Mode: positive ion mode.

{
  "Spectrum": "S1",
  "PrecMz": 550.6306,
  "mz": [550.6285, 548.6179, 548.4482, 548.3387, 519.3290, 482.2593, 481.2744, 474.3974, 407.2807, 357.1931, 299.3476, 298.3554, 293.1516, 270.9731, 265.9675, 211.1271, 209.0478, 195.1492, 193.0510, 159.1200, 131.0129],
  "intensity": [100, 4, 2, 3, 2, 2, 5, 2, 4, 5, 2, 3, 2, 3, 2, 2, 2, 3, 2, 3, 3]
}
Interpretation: Ion formula probably C38H80N+. A better scan would help confirm this. Retention time: 2342 s.

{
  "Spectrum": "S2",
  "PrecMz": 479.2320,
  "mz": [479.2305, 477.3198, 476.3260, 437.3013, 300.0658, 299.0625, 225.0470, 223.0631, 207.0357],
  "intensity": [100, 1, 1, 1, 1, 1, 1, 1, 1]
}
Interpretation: Likely siloxane background ion. Confidence 0.95. Retention time: 2367 s.

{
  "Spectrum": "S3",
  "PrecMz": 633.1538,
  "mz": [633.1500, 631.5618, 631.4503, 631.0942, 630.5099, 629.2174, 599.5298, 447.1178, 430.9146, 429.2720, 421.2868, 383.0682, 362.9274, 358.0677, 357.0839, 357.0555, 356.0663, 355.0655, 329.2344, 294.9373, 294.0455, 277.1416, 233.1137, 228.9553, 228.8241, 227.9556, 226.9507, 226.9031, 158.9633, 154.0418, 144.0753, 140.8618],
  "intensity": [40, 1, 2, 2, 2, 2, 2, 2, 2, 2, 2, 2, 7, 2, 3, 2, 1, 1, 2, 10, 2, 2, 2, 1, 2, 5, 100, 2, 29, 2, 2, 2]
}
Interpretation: No annotation. Retention time: 2432 s.

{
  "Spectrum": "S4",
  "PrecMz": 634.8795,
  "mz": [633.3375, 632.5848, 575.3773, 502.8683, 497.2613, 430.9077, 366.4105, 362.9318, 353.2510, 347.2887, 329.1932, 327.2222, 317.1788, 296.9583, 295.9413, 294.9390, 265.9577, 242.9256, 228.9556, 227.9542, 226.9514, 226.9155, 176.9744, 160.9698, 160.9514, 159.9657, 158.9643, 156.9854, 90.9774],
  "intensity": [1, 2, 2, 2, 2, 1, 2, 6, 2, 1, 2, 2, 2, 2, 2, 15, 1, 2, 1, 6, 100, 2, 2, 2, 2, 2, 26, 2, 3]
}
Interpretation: Likely inorganic or metal-containing ion. Confidence 0.80. Retention time: 2530 s.

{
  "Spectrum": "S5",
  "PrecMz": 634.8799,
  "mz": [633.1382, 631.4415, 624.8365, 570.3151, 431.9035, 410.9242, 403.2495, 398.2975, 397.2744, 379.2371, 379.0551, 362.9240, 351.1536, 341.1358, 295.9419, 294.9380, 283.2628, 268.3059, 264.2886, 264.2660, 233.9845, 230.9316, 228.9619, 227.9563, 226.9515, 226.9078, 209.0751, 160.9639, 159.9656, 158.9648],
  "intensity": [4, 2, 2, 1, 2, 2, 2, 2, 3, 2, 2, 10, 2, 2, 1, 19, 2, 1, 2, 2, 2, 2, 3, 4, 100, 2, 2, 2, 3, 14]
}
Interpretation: Likely inorganic or metal-containing ion. Confidence 0.80. Retention time: 2641 s.

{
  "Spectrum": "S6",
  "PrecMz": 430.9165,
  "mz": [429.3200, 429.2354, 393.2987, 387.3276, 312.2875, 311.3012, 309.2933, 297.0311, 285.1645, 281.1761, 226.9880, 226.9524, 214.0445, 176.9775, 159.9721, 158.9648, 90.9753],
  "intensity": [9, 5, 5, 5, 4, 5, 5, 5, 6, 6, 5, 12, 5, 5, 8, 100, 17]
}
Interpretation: Likely inorganic or metal-containing ion. Confidence 0.80. Retention time: 2864 s.

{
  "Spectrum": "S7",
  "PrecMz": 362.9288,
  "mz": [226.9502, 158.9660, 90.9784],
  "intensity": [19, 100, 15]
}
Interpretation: Likely inorganic or metal-containing ion. Confidence 0.80. Retention time: 2870 s.

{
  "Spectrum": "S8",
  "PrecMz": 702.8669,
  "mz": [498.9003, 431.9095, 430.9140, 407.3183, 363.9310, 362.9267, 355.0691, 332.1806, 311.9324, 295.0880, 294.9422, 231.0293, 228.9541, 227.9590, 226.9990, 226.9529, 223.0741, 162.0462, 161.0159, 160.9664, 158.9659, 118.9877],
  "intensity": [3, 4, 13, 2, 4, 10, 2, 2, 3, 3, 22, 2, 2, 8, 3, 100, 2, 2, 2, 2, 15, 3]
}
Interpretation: Reads as salt cluster ion (C7H14O21P2Na9+). A better scan would help confirm this. Confidence 0.78. Retention time: 2874 s.

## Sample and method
Sample origin: Pseudomonas aeruginosa
MS platform: maXis
Preparation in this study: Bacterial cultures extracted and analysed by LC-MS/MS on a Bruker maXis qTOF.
Genotype: phzF2 transposon insertion mutant
Strain: PAO1 phzF2 transposon mutant
Title: Paeruginosa PAO1 - PhzF2 metabolomics
Repository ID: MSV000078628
